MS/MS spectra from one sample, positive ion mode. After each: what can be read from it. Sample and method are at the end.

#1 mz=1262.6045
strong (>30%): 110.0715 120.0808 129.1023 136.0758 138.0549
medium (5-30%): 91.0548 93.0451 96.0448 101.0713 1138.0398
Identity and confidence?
Fragments with one fitting formula: 120.0808 C8H10N+, 110.0715 C5H8N3+, 101.0713 C4H9N2O+, 96.0448 C5H6NO+, 93.0451 C5H5N2+, 91.0548 C7H7+. No confident formula. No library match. Retention 6.1 min.

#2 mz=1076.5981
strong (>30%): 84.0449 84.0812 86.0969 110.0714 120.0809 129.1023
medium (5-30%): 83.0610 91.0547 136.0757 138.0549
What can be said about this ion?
Fragments with one fitting formula: 120.0809 C8H10N+, 110.0714 C5H8N3+, 91.0547 C7H7+, 86.0969 C5H12N+, 84.0812 C5H10N+, 84.0449 C4H6NO+, 83.0610 C4H7N2+. No confident formula. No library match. Retention 6.1 min.

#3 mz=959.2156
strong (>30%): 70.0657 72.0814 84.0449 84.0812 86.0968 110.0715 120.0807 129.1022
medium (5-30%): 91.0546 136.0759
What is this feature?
Fragments with one fitting formula: 120.0807 C8H10N+, 110.0715 C5H8N3+, 91.0546 C7H7+, 86.0968 C5H12N+, 84.0812 C5H10N+, 84.0449 C4H6NO+, 72.0814 C4H10N+, 70.0657 C4H8N+. No confident formula. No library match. Retention 6.2 min.

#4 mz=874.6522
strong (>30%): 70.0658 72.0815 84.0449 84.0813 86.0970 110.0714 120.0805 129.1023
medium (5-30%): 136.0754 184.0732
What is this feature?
Fragments with one fitting formula: 120.0805 C8H10N+, 110.0714 C5H8N3+, 86.0970 C5H12N+, 84.0813 C5H10N+, 84.0449 C4H6NO+, 72.0815 C4H10N+, 70.0658 C4H8N+. No confident formula. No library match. Retention 6.2 min.

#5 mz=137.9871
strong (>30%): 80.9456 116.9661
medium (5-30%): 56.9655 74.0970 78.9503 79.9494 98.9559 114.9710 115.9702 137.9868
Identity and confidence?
Reads as inorganic or metal-containing ion. A better scan would help confirm this. Estimated probability 0.78. Retention 7.5 min.

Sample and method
Acquired on: Q Exactive
Sample: run type: blank; method: C8 column, positive mode, Q Exactive
Project: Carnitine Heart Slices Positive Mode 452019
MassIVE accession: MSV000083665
